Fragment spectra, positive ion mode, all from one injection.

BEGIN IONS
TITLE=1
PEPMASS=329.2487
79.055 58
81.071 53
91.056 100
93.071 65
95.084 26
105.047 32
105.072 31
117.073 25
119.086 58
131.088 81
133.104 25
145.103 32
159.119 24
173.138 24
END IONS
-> Composition C22H33O2+; not identified further. Some main peaks are unassigned, so the spectrum may be mixed. It comes off at 3.8 min.

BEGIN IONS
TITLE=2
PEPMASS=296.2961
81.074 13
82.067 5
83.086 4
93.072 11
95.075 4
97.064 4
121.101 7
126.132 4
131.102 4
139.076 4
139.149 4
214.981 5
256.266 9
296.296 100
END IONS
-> Best ion formula, uncertain: C19H38NO+. This scan alone may not settle the call. It comes off at 4.1 min.

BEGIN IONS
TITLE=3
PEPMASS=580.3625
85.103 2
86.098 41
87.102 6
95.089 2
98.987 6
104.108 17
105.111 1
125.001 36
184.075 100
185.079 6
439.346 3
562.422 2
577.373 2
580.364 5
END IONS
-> Likely formula C28H54NO9P ([M+H]+, ion C28H55NO9P+). Likely class: Glycerophospholipids. This scan alone may not settle the call. (p = 0.80). It comes off at 3.9 min.
Annotated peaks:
  580.364 C28H55NO9P+ precursor
  104.108 C5H14NO+
  86.098 C5H12N+

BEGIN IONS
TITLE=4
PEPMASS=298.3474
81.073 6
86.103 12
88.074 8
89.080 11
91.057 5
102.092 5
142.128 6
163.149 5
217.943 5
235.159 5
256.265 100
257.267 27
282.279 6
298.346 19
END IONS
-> Best ion formula, uncertain: C20H44N+. This scan alone may not settle the call. Some main peaks are unassigned, so the spectrum may be mixed. It comes off at 3.7 min.

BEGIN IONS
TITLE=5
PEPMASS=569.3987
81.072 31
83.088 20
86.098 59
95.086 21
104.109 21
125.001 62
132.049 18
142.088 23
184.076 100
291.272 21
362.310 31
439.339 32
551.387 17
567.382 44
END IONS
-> Mass differences fit H2O to 551.387. By mass alone: 142.088 C7H12NO2+, 86.098 C5H12N+. No confident formula. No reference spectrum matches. It comes off at 4.2 min.

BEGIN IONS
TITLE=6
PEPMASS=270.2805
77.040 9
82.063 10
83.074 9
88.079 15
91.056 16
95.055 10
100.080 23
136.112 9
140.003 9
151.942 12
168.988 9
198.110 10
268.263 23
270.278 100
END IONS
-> Best ion formula, uncertain: C17H36NO+. This scan alone may not settle the call. It comes off at 4.2 min.

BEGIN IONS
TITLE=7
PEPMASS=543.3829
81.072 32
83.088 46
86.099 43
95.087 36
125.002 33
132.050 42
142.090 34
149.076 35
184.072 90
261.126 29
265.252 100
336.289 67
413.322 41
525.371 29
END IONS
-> Mass differences fit H2O to 525.371. By mass alone: 95.087 C7H11+. No confident formula. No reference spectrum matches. It comes off at 4.1 min.

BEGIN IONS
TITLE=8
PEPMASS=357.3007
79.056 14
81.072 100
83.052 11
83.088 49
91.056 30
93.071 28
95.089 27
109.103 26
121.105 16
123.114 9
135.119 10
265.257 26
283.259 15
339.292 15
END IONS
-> Composition C21H41O4+; not identified further. This scan alone may not settle the call. Some main peaks are unassigned, so the spectrum may be mixed. It comes off at 3.8 min.

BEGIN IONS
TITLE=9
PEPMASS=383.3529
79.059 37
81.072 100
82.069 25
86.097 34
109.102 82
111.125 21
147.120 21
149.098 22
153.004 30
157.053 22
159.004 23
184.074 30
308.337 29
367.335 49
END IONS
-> By mass alone: 109.102 C8H13+, 86.097 C5H12N+. No confident formula. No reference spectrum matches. It comes off at 4.3 min.

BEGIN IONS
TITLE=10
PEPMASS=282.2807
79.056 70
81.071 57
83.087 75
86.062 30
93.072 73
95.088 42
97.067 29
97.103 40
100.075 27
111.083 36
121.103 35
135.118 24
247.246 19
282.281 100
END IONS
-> Composition C18H36NO+; not identified further. This scan alone may not settle the call. It comes off at 3.8 min.

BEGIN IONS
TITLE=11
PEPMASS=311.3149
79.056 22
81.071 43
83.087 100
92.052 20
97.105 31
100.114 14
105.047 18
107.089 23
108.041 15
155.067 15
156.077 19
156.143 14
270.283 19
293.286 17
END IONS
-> By mass alone: 100.114 C6H14N+, 83.087 C6H11+, 81.071 C6H9+. No confident formula. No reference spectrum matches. It comes off at 4.3 min.

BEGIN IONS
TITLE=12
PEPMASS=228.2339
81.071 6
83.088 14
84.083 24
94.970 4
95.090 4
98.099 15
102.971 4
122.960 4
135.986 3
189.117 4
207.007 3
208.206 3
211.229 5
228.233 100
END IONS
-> Best ion formula, uncertain: C14H30NO+. This scan alone may not settle the call. It comes off at 3.8 min.

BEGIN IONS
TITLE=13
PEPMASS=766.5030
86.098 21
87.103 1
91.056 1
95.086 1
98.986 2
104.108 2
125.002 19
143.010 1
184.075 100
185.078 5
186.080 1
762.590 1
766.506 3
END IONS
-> Tentatively the lipid PC 34:6;O (C42H72NO9P, [M+H]+). (p = 0.67). It comes off at 4.1 min.

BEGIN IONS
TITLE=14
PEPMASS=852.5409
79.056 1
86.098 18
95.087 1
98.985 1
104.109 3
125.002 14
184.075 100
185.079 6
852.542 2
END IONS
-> Best ion formula, uncertain: C46H79NO11P+. Likely class: Glycerophospholipids. This scan alone may not settle the call. (p = 0.79). It comes off at 3.8 min.
Annotated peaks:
  852.542 C46H79NO11P+ precursor
  86.098 C5H12N+

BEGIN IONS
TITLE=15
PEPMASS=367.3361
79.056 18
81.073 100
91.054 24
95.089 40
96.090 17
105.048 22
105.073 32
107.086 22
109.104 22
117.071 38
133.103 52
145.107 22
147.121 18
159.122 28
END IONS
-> Best ion formula, uncertain: C27H43+. Some main peaks are unassigned, so the spectrum may be mixed. It comes off at 4.2 min.

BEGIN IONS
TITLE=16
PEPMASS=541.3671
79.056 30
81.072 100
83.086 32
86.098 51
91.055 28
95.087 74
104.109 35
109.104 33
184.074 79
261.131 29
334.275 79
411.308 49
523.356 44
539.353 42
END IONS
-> Mass differences fit H2O to 523.356. By mass alone: 104.109 C5H14NO+, 95.087 C7H11+, 91.055 C7H7+, 83.086 C6H11+, 79.056 C6H7+. Commonly read as 104.109 (choline), 91.055 (benzyl or tropylium), though other structures fit. No confident formula. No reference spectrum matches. It comes off at 3.8 min.

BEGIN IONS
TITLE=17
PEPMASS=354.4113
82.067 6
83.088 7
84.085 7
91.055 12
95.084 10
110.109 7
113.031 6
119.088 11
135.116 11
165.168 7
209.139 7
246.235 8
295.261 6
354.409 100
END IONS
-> By mass alone: 91.055 C7H7+, 82.067 C5H8N+. Commonly read as 91.055 (benzyl or tropylium), though other structures fit. No confident formula. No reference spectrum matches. It comes off at 4.0 min.

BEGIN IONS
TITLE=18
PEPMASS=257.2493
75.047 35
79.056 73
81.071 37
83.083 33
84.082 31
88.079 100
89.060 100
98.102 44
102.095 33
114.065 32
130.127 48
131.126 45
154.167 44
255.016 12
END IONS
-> By mass alone: 89.060 C4H9O2+. Commonly read as 89.060 (polyethylene glycol unit), though other structures fit. No confident formula. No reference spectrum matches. It comes off at 4.1 min.

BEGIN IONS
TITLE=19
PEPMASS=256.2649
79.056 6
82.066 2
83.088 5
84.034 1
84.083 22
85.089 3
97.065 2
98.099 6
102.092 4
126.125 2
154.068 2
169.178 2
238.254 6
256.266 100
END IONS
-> Best ion formula, uncertain: C16H34NO+. This scan alone may not settle the call. It comes off at 4.2 min.

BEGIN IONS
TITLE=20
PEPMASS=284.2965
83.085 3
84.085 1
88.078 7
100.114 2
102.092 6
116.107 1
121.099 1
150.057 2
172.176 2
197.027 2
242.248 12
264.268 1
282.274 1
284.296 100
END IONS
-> Likely formula C18H37NO ([M+H]+, ion C18H38NO+). It comes off at 4.1 min.

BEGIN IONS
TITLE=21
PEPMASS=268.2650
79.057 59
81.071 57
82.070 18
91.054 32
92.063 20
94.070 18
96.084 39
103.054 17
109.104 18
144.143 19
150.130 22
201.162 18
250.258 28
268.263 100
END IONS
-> By mass alone: 81.071 C6H9+. No confident formula. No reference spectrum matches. It comes off at 4.2 min.

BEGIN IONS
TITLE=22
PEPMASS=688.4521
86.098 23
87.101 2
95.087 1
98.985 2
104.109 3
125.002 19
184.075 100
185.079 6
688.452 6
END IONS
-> Best ion formula, uncertain: C36H67NO9P+. Likely class: Glycerophospholipids. (p = 0.88). It comes off at 3.7 min.
Annotated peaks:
  688.452 C36H67NO9P+ precursor
  86.098 C5H12N+

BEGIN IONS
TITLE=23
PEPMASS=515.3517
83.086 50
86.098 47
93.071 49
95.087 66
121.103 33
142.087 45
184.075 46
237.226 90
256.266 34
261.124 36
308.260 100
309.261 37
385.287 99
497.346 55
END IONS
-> By mass alone: 121.103 C9H13+, 95.087 C7H11+, 93.071 C7H9+, 86.098 C5H12N+, 83.086 C6H11+. No confident formula. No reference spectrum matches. It comes off at 3.7 min.

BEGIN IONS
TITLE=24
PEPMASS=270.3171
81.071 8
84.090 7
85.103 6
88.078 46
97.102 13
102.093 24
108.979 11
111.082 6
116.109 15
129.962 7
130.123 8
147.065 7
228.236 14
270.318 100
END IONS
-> Best ion formula, uncertain: C18H40N+. This scan alone may not settle the call. It comes off at 3.9 min.

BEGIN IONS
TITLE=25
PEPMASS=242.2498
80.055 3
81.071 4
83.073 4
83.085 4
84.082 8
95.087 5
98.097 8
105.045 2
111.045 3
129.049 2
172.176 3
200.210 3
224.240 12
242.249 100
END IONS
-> Best ion formula, uncertain: C15H32NO+. This scan alone may not settle the call. (p = 0.71). It comes off at 4.1 min.
Annotated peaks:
  242.249 C15H32NO+ precursor
  224.240 C15H30N+
  98.097 C6H12N+
  95.087 C7H11+
  84.082 C5H10N+
  83.085 C6H11+
  81.071 C6H9+

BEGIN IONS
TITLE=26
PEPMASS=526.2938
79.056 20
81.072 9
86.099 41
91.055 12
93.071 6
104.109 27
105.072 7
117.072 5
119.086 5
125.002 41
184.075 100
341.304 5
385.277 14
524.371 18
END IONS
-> Best ion formula, uncertain: C27H45NO7P+. (p = 0.52). It comes off at 3.8 min.
Annotated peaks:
  385.277 C25H37O3+
  341.304 C21H41O3+
  119.086 C9H11+
  104.109 C5H14NO+
  93.071 C7H9+
  91.055 C7H7+

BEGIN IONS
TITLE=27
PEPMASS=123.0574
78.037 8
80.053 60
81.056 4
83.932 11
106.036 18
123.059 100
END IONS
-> Mass differences fit HNCO to 80.053, CH3NO to 78.037. No confident formula. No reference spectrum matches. It comes off at 3.8 min.

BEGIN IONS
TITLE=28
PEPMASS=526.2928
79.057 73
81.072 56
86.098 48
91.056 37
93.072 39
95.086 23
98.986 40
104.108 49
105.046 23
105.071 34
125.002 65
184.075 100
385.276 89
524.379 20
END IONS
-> Best ion formula, uncertain: C27H45NO7P+. (p = 0.52). It comes off at 4.3 min.
Annotated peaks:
  385.276 C25H37O3+
  105.071 C8H9+
  104.108 C5H14NO+
  98.986 H4O4P+
  95.086 C7H11+

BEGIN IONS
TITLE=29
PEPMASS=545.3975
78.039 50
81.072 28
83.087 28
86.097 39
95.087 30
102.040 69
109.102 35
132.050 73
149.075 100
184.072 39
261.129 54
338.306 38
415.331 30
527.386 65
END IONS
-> Mass differences fit H2O to 527.386. By mass alone: 109.102 C8H13+, 86.097 C5H12N+, 83.087 C6H11+, 81.072 C6H9+. No confident formula. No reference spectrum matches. It comes off at 4.2 min.

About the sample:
Source: Mus musculus
MS platform: maXis
This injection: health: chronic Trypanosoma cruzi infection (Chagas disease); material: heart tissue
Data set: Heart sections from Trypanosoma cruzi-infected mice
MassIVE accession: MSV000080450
